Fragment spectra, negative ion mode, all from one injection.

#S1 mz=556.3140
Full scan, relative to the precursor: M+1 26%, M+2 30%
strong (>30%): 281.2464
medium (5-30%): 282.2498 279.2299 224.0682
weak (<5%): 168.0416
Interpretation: Tentatively the lipid LPC 18:1 (C26H52NO7P, [M+Cl]-). Elutes at 9.1 min. Collision energy 42.
Peaks: 281.2464 = C18H33O2-; 279.2299 = C18H31O2-

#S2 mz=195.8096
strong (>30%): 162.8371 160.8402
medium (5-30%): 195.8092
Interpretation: Likely inorganic or metal-containing ion. Elutes at 9.3 min. Collision energy 13.2.

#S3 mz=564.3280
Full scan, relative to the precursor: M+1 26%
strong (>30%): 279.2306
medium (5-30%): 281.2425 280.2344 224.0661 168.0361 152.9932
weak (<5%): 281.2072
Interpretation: Tentatively the lipid LPC 18:2 (C26H50NO7P, [M+HCOO]-). Elutes at 8.9 min. Collision energy 43.
Peaks: 279.2306 = C18H31O2-; 224.0661 = C11H12O5-•

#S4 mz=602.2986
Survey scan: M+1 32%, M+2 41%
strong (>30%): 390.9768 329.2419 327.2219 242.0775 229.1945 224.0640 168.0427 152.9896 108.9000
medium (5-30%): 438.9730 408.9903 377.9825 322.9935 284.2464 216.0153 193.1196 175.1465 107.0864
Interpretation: Fragments with one fitting formula: 107.0864 C8H11-. Elutes at 8.9 min. Collision energy 46.

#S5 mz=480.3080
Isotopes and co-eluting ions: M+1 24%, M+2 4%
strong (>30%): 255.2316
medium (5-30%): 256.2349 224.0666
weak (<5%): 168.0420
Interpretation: Ion C23H47NO7P-, likely [M-H]- of C23H48NO7P; structure open. Likely class: Glycerophospholipids. Elutes at 9.0 min. Collision energy 36.
Peaks: 255.2316 = C16H31O2-; 224.0666 = C7H15NO5P-; 168.0420 = C4H11NO4P-
Structure candidates for C23H48NO7P [M-H]-, most likely first: CCCCCCCCCCCCCCCC(=O)OCC(O)COP(=O)(O)OCCN(C)C, p=0.30; other, p=0.70

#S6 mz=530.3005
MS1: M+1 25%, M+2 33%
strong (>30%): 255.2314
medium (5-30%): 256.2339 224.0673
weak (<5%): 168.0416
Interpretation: Best ion formula, uncertain: C24H50ClNO7P-. This ion alone may not settle the call. Elutes at 9.3 min. Collision energy 40.
Peaks: 255.2314 = C16H31O2-

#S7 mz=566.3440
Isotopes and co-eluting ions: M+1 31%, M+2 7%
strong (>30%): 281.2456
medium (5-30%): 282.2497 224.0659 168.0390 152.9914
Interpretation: Best ion formula, uncertain: C27H53NO9P-. Likely class: Glycerophospholipids. Elutes at 9.1 min. Collision energy 43.
Peaks: 281.2456 = C18H33O2-; 224.0659 = C11H12O5-•

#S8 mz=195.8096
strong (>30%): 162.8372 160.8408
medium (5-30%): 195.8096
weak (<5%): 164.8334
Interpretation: Likely inorganic or metal-containing ion. Elutes at 9.0 min. Collision energy 13.2.

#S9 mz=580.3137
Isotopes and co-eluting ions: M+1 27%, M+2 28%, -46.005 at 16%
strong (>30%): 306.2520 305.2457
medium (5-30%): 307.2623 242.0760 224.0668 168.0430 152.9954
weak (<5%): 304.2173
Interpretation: No annotation. Elutes at 9.2 min. Collision energy 44.

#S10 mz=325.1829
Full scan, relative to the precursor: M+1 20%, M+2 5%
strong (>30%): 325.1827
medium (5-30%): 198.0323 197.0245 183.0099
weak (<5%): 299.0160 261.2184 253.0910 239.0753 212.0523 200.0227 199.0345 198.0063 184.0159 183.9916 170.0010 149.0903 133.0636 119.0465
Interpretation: Ion formula C18H29O3S-; adduct and structure open. This scan alone may not settle the call. Elutes at 9.0 min. Collision energy 24.

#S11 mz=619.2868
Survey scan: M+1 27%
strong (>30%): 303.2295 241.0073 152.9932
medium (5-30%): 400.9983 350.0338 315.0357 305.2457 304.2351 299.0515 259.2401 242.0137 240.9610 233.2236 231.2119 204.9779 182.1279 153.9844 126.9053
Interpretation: Ion formula C29H48O12P-; adduct and structure open. This scan alone may not settle the call. Elutes at 9.2 min. Collision energy 47.

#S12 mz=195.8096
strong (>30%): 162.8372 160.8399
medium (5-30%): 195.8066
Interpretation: Likely inorganic or metal-containing ion. Elutes at 8.9 min. Collision energy 13.2.

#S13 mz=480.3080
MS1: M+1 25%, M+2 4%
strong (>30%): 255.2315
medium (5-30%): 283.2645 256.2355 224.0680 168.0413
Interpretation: Ion C23H47NO7P-, likely [M-H]- of C23H48NO7P; structure open. Likely class: Glycerophospholipids. Elutes at 9.3 min. Collision energy 36.
Peaks: 255.2315 = C16H31O2-; 224.0680 = C7H15NO5P-; 168.0413 = C4H11NO4P-
Structure candidates for C23H48NO7P [M-H]-, most likely first: CCCCCCCCCCCCCCCC(=O)OCC(O)COP(=O)(O)OCCN(C)C, p=0.30; other, p=0.70

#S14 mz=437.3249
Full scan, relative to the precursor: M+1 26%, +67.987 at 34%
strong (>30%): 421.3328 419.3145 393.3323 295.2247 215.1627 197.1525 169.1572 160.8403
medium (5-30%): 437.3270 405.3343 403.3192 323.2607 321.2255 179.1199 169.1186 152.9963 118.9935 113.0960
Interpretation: Best ion formula, uncertain: C26H45O5-. Elutes at 9.3 min. Collision energy 33.

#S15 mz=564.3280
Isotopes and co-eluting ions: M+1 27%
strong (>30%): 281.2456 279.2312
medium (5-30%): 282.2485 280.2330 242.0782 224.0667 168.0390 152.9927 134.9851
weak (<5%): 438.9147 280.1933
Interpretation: Tentatively the lipid LPC 18:2 (C26H50NO7P, [M+HCOO]-). This scan alone may not settle the call. Elutes at 9.0 min. Collision energy 43.
Peaks: 281.2456 = C18H33O2-; 279.2312 = C18H31O2-; 242.0782 = C7H17NO6P-; 224.0667 = C7H15NO5P-; 134.9851 = C3H4O4P-

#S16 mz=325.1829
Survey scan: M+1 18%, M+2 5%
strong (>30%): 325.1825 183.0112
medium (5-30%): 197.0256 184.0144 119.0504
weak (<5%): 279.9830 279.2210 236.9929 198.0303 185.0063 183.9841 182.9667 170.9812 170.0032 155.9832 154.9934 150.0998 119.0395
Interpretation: [M-H]- of C18H30O3S; a weak lead is 4-dodecan-6-ylbenzenesulfonic acid, CCCCCCC(CCCCC)c1ccc(S(=O)(=O)O)cc1 or something close to it. Likely class: Benzene and substituted derivatives. This scan alone may not settle the call. Elutes at 9.3 min. Collision energy 24.
Peaks: 325.1825 = precursor; 197.0256 = C9H9O3S-; 183.0112 = C8H7O3S-
Structure candidates for C18H30O3S [M-H]-, most likely first: 4-dodecan-3-ylbenzenesulfonic acid, CCCCCCCCCC(CC)c1ccc(S(=O)(=O)O)cc1, p=0.30; 4-dodecan-2-ylbenzenesulfonic acid, CCCCCCCCCCC(C)c1ccc(S(=O)(=O)O)cc1, p=0.08; 4-dodecan-6-ylbenzenesulfonic acid, CCCCCCC(CCCCC)c1ccc(S(=O)(=O)O)cc1, p=0.03; 4-(4,6,8-trimethylnonan-3-yl)benzenesulfonic acid, CCC(c1ccc(S(=O)(=O)O)cc1)C(C)CC(C)CC(C)C, p=0.03; other, p=0.56

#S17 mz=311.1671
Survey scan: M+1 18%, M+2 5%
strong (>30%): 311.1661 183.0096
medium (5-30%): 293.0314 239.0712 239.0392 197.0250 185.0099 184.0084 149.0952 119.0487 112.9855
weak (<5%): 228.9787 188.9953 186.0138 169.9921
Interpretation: [M-H]- of C17H28O3S; a weak lead is C11-LAS, CCCCCCC(CCCC)c1ccc(S(=O)(=O)O)cc1 or something close to it. Likely class: Benzene and substituted derivatives. Elutes at 9.2 min. Collision energy 22.
Peaks: 311.1661 = precursor; 197.0250 = C9H9O3S-; 183.0096 = C8H7O3S-; 149.0952 = C10H13O-; 119.0487 = C8H7O-
Structure candidates for C17H28O3S [M-H]-, most likely first: C11-LAS, CCCCCCC(CCCC)c1ccc(S(=O)(=O)O)cc1, p=0.13; 4-undecan-3-ylbenzenesulfonic acid, CCCCCCCCC(CC)c1ccc(S(=O)(=O)O)cc1, p=0.05; other, p=0.82

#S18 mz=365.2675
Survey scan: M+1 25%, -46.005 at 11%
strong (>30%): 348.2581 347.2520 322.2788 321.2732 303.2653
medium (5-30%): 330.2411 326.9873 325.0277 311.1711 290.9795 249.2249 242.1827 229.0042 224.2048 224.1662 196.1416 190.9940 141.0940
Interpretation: Best ion formula, uncertain: C22H37O4-. Much of the strong signal is not assigned to this ion. Elutes at 8.9 min. Collision energy 27.

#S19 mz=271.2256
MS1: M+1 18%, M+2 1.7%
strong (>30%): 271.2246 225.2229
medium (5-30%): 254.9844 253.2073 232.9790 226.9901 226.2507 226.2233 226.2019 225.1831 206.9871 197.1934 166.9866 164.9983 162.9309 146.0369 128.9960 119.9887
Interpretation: Ion formula C16H31O3-; adduct and structure open. Elutes at 9.0 min. Collision energy 19.

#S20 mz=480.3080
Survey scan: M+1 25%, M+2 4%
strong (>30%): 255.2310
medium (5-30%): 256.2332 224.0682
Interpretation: Ion C23H47NO7P-, likely [M-H]- of C23H48NO7P; structure open. Likely class: Glycerophospholipids. Elutes at 9.1 min. Collision energy 36.
Peaks: 255.2310 = C16H31O2-; 224.0682 = C7H15NO5P-
Structure candidates for C23H48NO7P [M-H]-, most likely first: CCCCCCCCCCCCCCCC(=O)OCC(O)COP(=O)(O)OCCN(C)C, p=0.30; other, p=0.70

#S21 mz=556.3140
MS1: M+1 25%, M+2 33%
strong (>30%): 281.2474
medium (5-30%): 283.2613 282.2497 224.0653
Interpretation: Tentatively the lipid LPC 18:1 (C26H52NO7P, [M+Cl]-). Elutes at 9.3 min. Collision energy 42.
Peaks: 283.2613 = C18H35O2-; 281.2474 = C18H33O2-

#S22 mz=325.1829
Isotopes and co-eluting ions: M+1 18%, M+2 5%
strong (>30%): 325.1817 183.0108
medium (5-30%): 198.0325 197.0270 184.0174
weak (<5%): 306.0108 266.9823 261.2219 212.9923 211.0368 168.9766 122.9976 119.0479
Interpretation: Ion C18H29O3S-, likely [M-H]- of C18H30O3S; structure open. Likely class: Benzene and substituted derivatives. This scan alone may not settle the call. Elutes at 9.1 min. Collision energy 24.
Peaks: 325.1817 = precursor; 197.0270 = C9H9O3S-; 184.0174 = C8H8O3S-•; 183.0108 = C8H7O3S-
Structure candidates for C18H30O3S [M-H]-, most likely first: 4-dodecan-6-ylbenzenesulfonic acid, CCCCCCC(CCCCC)c1ccc(S(=O)(=O)O)cc1, p=0.21; 4-dodecan-3-ylbenzenesulfonic acid, CCCCCCCCCC(CC)c1ccc(S(=O)(=O)O)cc1, p=0.12; 4-dodecan-5-ylbenzenesulfonic acid, CCCCCCCC(CCCC)c1ccc(S(=O)(=O)O)cc1, p=0.10; Dodecylbenzenesulfonic acid, CCCCCCCCCCCCc1ccc(S(=O)(=O)O)cc1, p=0.04; 4-dodecan-4-ylbenzenesulfonic acid, CCCCCCCCC(CCC)c1ccc(S(=O)(=O)O)cc1, p=0.03; other, p=0.50

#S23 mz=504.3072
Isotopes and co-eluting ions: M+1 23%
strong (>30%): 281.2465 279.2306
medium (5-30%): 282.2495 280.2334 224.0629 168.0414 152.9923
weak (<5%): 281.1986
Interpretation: Best ion formula, uncertain: C25H47NO7P-. This ion alone may not settle the call. Elutes at 9.0 min. Collision energy 38.
Peaks: 281.2465 = C18H33O2-; 279.2306 = C18H31O2-; 168.0414 = C4H11NO4P-

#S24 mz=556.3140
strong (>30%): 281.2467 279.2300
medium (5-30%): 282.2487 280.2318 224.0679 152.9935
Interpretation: Tentatively the lipid LPC 18:1 (C26H52NO7P, [M+Cl]-). Elutes at 9.0 min. Collision energy 42.
Peaks: 281.2467 = C18H33O2-; 279.2300 = C18H31O2-

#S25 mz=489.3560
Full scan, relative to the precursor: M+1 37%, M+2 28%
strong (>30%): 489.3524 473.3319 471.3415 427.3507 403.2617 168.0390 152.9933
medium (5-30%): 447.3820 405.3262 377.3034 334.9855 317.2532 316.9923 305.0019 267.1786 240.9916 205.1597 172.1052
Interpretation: Best ion formula, uncertain: C30H49O5-. Much of the strong signal is not assigned to this ion. Elutes at 9.3 min. Collision energy 37.

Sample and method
Sample origin: Homo sapiens
Instrument: Agilent 6550 QTOF
This injection: method: RPLC negative mode; material: follicular fluid; fertility status: Control; sample source: Follicular fluid
Study: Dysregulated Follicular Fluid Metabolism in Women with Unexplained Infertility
